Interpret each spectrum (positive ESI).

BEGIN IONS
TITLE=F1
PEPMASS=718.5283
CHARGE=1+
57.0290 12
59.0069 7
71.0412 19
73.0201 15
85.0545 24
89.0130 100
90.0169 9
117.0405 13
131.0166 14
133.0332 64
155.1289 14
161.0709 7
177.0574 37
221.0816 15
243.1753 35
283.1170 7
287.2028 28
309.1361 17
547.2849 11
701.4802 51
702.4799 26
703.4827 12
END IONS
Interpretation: Ion formula probably C35H76NO13+. This scan alone may not settle the call. Retention 145 s.

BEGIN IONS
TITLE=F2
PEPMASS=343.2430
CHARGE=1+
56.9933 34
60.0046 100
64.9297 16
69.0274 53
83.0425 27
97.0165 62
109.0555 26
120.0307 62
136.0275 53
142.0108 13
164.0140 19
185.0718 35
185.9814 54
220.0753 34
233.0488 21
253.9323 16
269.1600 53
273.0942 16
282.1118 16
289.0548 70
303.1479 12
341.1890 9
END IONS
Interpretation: Ion formula probably C17H36NaO5+. This ion alone may not settle the call. Much of the strong signal is not assigned to this ion. Retention 137 s.

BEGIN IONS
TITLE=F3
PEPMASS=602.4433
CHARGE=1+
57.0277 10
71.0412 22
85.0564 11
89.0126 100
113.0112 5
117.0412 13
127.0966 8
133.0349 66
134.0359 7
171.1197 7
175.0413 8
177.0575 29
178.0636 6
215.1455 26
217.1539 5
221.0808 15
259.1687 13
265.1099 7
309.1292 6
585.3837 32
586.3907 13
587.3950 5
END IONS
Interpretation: The ion is C29H64NO11+. This scan alone may not settle the call. Much of the strong signal is not assigned to this ion. Retention 133 s.

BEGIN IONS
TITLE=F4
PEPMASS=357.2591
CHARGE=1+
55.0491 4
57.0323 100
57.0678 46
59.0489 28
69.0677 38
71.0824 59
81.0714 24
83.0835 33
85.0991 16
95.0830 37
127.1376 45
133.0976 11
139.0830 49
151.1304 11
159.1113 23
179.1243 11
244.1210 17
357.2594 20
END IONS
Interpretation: Ion formula probably C20H37O5+. This scan alone may not settle the call. Much of the strong signal is not assigned to this ion. Retention 144 s.

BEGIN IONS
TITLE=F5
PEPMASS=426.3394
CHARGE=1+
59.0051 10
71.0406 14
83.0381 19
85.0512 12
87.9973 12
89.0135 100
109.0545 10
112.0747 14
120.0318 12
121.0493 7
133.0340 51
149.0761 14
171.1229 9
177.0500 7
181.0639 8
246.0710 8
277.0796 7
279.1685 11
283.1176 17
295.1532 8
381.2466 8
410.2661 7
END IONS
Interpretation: Ion formula probably C21H48NO7+. This scan alone may not settle the call. Much of the strong signal is not assigned to this ion. Retention 136 s.

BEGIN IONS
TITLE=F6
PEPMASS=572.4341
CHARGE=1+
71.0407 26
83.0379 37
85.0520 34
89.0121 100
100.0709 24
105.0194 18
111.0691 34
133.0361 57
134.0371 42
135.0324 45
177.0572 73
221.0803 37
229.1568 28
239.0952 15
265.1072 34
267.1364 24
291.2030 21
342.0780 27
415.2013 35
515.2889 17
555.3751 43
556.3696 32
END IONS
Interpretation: Ion formula probably C28H62NO10+. This scan alone may not settle the call. Confidence 0.78. Retention 141 s.
Fragment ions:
  105.0194: C3H5O4+
  221.0803: C12H13O4+
  229.1568: C16H21O+

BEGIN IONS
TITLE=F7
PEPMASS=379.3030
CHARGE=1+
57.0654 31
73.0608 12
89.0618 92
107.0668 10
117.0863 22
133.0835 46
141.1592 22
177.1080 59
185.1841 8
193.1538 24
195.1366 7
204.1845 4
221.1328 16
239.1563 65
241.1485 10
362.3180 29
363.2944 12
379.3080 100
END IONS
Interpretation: Ion formula probably C20H43O6+. This scan alone may not settle the call. Much of the strong signal is not assigned to this ion. Retention 144 s.

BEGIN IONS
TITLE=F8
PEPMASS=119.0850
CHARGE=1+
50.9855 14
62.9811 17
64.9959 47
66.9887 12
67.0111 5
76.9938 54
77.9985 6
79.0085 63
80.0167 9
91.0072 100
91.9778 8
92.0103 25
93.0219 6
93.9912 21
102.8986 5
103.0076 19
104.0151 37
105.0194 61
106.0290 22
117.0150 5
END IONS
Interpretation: Ion formula probably C9H11+. This scan alone may not settle the call. Much of the strong signal is not assigned to this ion. Retention 129 s.

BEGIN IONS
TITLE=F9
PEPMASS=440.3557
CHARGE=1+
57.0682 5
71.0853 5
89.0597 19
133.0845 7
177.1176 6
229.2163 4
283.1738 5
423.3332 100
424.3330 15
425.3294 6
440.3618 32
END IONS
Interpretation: Tentatively CCCCCCCCCCOCCOCCOCCOCCOCCOCCO or a related isomer (C22H46O7, [M+NH4]+). Confidence 0.59. Retention 143 s.
Chance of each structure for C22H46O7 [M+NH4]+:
  CCCCCCCCCCOCCOCCOCCOCCOCCOCCO: 0.59
  CC(C)CCCCCCCOCCOCCOCCOCCOCCOCCO: 0.05
  CCCCCC(CCC)COCCOCCOCCOCCOCCOCCO: 0.03
  other: 0.33
Fragment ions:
  57.0682: C4H9+
  71.0853: C5H11+
  89.0597: C4H9O2+
  133.0845: C6H13O3+
  229.2163: C14H29O2+
  283.1738: C12H27O7+ (C10H23N lost)
  423.3332: C22H47O7+ (NH3 lost)
  440.3618: C22H50NO7+ precursor

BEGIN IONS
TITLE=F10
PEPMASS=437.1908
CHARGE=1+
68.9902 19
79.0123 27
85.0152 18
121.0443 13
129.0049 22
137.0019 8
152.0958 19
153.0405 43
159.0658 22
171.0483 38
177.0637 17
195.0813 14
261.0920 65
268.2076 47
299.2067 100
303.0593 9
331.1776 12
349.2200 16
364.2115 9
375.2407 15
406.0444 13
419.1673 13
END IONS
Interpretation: Ion formula probably C24H30NaO6+. This ion alone may not settle the call. Retention 129 s.

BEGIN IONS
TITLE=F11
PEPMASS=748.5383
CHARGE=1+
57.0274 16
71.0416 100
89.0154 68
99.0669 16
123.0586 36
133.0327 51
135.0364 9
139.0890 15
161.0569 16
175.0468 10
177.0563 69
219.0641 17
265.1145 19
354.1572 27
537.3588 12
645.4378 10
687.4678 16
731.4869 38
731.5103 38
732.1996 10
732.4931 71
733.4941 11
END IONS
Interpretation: Ion formula probably C36H78NO14+. This scan alone may not settle the call. Much of the strong signal is not assigned to this ion. Retention 139 s.

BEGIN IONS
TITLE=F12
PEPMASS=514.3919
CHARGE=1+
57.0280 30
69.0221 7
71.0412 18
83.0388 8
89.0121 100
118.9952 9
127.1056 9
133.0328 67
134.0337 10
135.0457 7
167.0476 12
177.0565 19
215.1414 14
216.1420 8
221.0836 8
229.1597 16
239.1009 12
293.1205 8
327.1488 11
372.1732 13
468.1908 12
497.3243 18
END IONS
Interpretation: Ion formula probably C25H56NO9+. This scan alone may not settle the call. Much of the strong signal is not assigned to this ion. Retention 134 s.

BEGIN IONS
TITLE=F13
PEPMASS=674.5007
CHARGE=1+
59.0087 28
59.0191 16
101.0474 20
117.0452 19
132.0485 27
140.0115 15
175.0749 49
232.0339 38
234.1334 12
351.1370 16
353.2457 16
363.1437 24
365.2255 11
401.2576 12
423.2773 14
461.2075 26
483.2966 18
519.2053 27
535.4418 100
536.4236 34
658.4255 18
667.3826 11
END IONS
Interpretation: Ion formula probably C33H72NO12+. This scan alone may not settle the call. Retention 131 s.

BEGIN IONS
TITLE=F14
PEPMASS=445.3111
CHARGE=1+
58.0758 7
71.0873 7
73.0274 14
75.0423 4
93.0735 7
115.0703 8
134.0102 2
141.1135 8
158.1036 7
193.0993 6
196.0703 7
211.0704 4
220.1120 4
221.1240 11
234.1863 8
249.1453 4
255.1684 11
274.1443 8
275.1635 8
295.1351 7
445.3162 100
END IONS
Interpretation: The ion is C22H46NaO7+. This ion alone may not settle the call. Retention 143 s.

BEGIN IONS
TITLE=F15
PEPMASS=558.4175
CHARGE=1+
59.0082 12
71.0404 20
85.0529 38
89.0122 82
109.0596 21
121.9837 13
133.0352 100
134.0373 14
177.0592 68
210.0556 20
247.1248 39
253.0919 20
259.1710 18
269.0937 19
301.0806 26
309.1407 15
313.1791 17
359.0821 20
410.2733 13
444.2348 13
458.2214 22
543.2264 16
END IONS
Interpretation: The ion is C27H60NO10+. This scan alone may not settle the call. Retention 134 s.

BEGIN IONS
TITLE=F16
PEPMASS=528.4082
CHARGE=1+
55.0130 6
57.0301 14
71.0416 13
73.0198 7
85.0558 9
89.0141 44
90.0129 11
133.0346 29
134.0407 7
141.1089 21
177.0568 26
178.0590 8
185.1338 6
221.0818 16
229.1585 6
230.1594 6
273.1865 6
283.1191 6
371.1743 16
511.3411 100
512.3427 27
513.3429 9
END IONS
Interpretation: The ion is C26H58NO9+. This scan alone may not settle the call. Retention 141 s.

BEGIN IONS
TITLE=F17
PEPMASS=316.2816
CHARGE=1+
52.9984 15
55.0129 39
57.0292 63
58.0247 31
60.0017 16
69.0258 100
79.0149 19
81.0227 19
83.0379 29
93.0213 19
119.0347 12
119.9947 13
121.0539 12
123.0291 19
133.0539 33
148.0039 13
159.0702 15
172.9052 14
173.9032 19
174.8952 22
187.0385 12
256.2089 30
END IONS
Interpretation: Ion formula probably C18H38NO3+. This scan alone may not settle the call. Much of the strong signal is not assigned to this ion. Retention 130 s.

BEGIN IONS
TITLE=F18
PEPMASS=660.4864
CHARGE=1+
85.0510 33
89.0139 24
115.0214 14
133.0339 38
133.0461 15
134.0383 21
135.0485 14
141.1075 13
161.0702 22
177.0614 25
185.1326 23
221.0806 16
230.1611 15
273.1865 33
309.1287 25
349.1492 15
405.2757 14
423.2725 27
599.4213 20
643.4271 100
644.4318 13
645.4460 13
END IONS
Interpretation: Ion formula probably C32H70NO12+. This scan alone may not settle the call. Retention 140 s.

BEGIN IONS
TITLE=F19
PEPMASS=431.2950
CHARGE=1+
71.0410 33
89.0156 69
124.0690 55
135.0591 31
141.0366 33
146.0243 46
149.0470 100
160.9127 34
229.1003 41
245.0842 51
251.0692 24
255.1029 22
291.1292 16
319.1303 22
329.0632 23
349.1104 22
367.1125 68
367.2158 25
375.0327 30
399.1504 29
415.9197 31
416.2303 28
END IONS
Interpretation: Ion formula probably C21H44NaO7+. This ion alone may not settle the call. Retention 136 s.

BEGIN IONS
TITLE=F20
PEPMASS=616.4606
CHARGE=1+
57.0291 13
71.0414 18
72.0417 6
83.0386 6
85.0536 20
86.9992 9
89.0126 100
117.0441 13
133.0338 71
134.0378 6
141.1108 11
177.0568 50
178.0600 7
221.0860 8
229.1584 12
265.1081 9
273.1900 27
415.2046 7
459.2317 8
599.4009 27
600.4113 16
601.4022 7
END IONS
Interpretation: The ion is C30H66NO11+. This scan alone may not settle the call. Retention 140 s.

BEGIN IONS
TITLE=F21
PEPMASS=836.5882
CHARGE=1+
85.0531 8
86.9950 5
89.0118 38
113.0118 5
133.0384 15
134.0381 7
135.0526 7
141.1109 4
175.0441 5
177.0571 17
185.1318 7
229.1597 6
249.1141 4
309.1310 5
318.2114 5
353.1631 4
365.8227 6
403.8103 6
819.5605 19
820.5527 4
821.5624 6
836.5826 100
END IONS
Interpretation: Ion formula probably C40H86NO16+. This scan alone may not settle the call. Confidence 0.73. Retention 138 s.
Fragment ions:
  185.1318: C14H17+
  229.1597: C16H21O+
  309.1310: C16H21O6+
  819.5605: C40H83O16+ (NH3 lost)
  820.5527: C39H82NO16+ (CH4 lost)
  836.5826: C40H86NO16+ precursor

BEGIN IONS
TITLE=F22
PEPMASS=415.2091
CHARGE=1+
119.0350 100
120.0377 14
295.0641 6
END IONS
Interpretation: Ion formula probably C24H31O6+. This scan alone may not settle the call. Confidence 0.75. Retention 129 s.
Fragment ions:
  119.0350: C4H7O4+

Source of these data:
Source: Antarctic bacteria
MS platform: Agilent QTOF
Title: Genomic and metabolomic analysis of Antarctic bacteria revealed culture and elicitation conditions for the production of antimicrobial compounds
Tags: Metabolome, Antarctic, Bacteria
